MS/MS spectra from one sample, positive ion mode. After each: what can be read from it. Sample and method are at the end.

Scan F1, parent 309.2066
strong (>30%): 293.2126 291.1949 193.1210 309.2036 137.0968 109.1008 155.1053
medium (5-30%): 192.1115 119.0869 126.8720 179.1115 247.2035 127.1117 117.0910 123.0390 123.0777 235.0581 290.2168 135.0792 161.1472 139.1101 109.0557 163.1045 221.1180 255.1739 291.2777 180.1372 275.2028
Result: The ion is C18H29O4+. This scan alone may not settle the call. Retention time: 5.4 min.

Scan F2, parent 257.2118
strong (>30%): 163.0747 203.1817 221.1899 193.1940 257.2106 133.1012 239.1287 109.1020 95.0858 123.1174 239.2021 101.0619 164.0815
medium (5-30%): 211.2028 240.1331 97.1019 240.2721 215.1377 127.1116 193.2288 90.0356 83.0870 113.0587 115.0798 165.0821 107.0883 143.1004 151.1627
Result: The ion is C15H29O3+. Retention time: 5.7 min.

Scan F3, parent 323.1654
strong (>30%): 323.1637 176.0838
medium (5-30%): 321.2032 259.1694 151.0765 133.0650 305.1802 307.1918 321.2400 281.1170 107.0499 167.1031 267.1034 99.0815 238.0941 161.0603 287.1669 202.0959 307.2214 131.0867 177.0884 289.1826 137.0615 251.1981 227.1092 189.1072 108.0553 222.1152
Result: The ion is C21H23O3+. This scan alone may not settle the call. Retention time: 5.3 min.

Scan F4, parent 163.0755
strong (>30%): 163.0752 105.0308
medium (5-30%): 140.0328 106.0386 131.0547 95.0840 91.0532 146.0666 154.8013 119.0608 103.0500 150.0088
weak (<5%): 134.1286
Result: Likely formula C10H10O2 ([M+H]+, ion C10H11O2+). Some main peaks are unassigned, so the spectrum may be mixed. Retention time: 5.8 min.

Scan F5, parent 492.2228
strong (>30%): 149.0603 [C9H9O2+] 117.0915 [C6H13O2+] 193.0851 [C11H13O3+] 341.1041
medium (5-30%): 163.0734 105.0334 [C7H5O+] 150.0629 342.1040 149.0225 [C8H5O3+] 193.0477 266.1099 139.1141 490.2624 194.0892 209.1552
weak (<5%): 211.0996 265.1051 211.1293 118.0949 121.0669 187.1107 [C13H15O+] 475.1970 [C25H31O9+ (NH3 lost)] 439.3208 267.1112 489.2696 189.0571 197.1195 194.1252
Result: Likely formula C25H30O9 ([M+NH4]+, ion C25H34NO9+). This scan alone may not settle the call. Estimated probability 0.85. Retention time: 5.2 min.

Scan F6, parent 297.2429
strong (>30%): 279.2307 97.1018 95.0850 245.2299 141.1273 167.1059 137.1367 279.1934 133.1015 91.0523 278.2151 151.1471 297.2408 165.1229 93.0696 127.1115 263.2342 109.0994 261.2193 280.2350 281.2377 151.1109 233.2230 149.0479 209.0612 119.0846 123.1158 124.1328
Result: The ion is C18H33O3+. Some main peaks are unassigned, so the spectrum may be mixed. Retention time: 5.7 min.

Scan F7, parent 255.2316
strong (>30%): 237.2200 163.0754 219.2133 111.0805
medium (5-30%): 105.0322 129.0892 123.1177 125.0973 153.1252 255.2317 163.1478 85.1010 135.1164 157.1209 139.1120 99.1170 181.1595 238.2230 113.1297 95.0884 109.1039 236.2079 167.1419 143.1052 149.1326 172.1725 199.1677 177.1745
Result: The ion is C16H31O2+. Retention time: 5.8 min.

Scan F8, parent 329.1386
strong (>30%): 149.0594 [C9H9O2+]
medium (5-30%): 293.2110 163.0762 [C10H11O2+] 125.0962 [C8H13O+] 155.1061 [C9H15O2+] 105.0318 275.1994 247.2094
weak (<5%): 194.1306 133.0993 95.0497 [C6H7O+] 276.2043 119.0479 169.1240 295.2216 135.0788 315.1229 153.0110 169.1033 313.2306 159.1221 312.2143 165.0938 144.1128 164.0839 97.1008 211.1646 310.2177
Result: Likely formula C19H20O5 ([M+H]+, ion C19H21O5+). Estimated probability 0.83. Retention time: 5.9 min.

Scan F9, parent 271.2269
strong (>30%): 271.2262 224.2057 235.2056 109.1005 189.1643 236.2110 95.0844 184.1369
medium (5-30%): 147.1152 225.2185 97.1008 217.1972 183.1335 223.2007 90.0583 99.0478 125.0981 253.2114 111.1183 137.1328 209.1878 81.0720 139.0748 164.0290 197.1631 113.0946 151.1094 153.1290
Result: The ion is C16H31O3+. This scan alone may not settle the call. Retention time: 5.9 min.

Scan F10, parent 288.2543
strong (>30%): 106.0866 [C4H12NO2+] 288.2551 [precursor]
medium (5-30%): 227.2009 [C14H27O2+ (C2H7NO lost)] 88.0758 [C4H10NO+] 270.2455
weak (<5%): 228.2032 107.0878 269.2651 271.2487 268.2627
Result: [M+H]+ of C16H33NO3; a weak lead is Lauryl diethanolamide, CCCCCCCCCCCC(=O)N(CCO)CCO or something close to it. This scan alone may not settle the call. Estimated probability 0.58. Retention time: 5.3 min.
Structure candidates for C16H33NO3 [M+H]+, most likely first: Lauryl diethanolamide, CCCCCCCCCCCC(=O)N(CCO)CCO: 0.58; other: 0.42

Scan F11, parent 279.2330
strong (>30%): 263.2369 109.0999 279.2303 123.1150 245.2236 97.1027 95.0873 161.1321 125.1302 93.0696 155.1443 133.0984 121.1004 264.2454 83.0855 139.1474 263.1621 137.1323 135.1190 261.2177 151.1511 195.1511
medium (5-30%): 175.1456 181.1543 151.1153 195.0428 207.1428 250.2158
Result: The ion is C18H31O2+. Some main peaks are unassigned, so the spectrum may be mixed. Retention time: 5.7 min.

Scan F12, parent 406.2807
strong (>30%): 371.2435 [C20H35O6+ (H2O + NH3 lost)] 227.1292 245.1400 201.1487 [C11H21O3+] 372.2441
medium (5-30%): 125.0955 [C8H13O+] 189.1127 [C9H17O4+] 127.1099 373.2452 202.1495 171.1042 228.1310 97.1005 [C7H13+] 369.3043 220.1348
weak (<5%): 149.0610 391.2327 126.1074 165.0925 184.1074 191.1456 139.1101 165.1282 [C11H17O+] 357.2030 137.1326 [C10H17+] 90.0533 107.0833 133.1017
Result: Tentative composition C20H40NO7+. Another ion of the same compound would help confirm this. Estimated probability 0.85. Retention time: 5.6 min.

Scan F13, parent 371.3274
strong (>30%): 149.0604 [C9H9O2+] 268.2632 [C17H34NO+]
medium (5-30%): 269.2674 371.3256 [precursor]
weak (<5%): 105.0335 [C7H5O+] 315.1229 295.2290 355.1891
Result: The ion is C21H43N2O3+. This scan alone may not settle the call. Estimated probability 0.96. Retention time: 5.4 min.

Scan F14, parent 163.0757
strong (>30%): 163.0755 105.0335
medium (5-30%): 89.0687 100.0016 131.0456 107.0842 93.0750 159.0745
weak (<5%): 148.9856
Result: Tentative composition C10H11O2+. Possibly formed in the source. Retention time: 5.2 min.

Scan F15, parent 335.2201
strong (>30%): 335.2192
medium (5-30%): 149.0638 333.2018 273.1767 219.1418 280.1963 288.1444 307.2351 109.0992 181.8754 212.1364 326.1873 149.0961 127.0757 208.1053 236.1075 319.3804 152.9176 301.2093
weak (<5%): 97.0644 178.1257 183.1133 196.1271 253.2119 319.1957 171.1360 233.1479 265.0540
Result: Tentative composition C18H32NaO4+. Retention time: 5.4 min.

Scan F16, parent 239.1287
strong (>30%): 163.0754 [C10H11O2+ (C3H8O2 lost)] 105.0341 [C7H5O+]
medium (5-30%): 117.0925 164.0807 195.1207 223.1799 123.1162 [C9H15+] 147.1160 [C11H15+ (C2H4O4 lost)] 161.9658 163.1078 204.0533 137.1335 211.7776 229.1166 221.1880 237.1074 183.1026 [C10H15O3+ (C3H4O lost)] 165.0796 177.1198 196.0464 99.0814 [C6H11O+] 107.0410 122.8604 153.1168 181.0882
weak (<5%): 89.9847 120.9423 149.1361
Result: Likely formula C13H18O4 ([M+H]+, ion C13H19O4+). Estimated probability 0.90. Retention time: 6.0 min.
Structure candidates for C13H18O4 [M+H]+, most likely first: 1-(2-hydroxypropoxy)propan-2-yl benzoate, CC(O)COCC(C)OC(=O)c1ccccc1: 0.38; 1-(1-hydroxypropan-2-yloxy)propan-2-yl benzoate, CC(CO)OCC(C)OC(=O)c1ccccc1: 0.08; other: 0.54

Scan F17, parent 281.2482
strong (>30%): 281.2476 [precursor] 263.2358 [C18H31O+ (H2O lost)] 97.1007 [C7H13+] 83.0858 [C6H11+] 245.2300
medium (5-30%): 95.0847 [C7H11+] 147.1178 [C11H15+] 111.1174 [C8H15+] 155.1427 [C10H19O+] 119.0834 125.1322 [C9H17+] 246.2325 105.0359 133.1029 93.0690 [C7H9+] 111.0837 197.1510 161.1317 109.1004 [C8H13+] 151.1154 193.1586 [C13H21O+ (C5H12O lost)] 81.0707 [C6H9+] 163.1468 189.1610 97.0656 [C6H9O+] 123.1174 [C9H15+] 113.0983 107.0843
Result: Likely formula C18H32O2 ([M+H]+, ion C18H33O2+). Estimated probability 0.79. Retention time: 5.6 min.

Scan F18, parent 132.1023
strong (>30%): 86.0954 [C5H12N+ (CH2O2 lost)] 132.1019 [precursor]
medium (5-30%): 87.1004 115.9621 109.9646 113.9650
Result: [M+H]+ of C6H13NO2; a weak lead is Leucine, CC(C)CC(N)C(=O)O or something close to it. Class: Carboxylic acids and derivatives. Estimated probability 0.61. Retention time: 5.7 min.
Structure candidates for C6H13NO2 [M+H]+, most likely first: Leucine, CC(C)CC(N)C(=O)O: 0.61; Isoleucine, CCC(C)C(N)C(=O)O: 0.07; other: 0.32

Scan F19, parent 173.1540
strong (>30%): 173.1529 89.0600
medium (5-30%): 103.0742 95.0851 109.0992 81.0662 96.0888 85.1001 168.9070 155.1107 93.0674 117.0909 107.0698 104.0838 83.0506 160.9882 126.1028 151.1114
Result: Likely formula C10H20O2 ([M+H]+, ion C10H21O2+). Retention time: 5.6 min.

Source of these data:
Sample origin: Homo sapiens
MS platform: maXis
Preparation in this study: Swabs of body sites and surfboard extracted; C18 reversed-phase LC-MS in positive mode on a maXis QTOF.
Sample metadata: method: C18 reversed phase, positive mode, maXis; material: skin swab: Hand
Project: Surferbiome Ireland
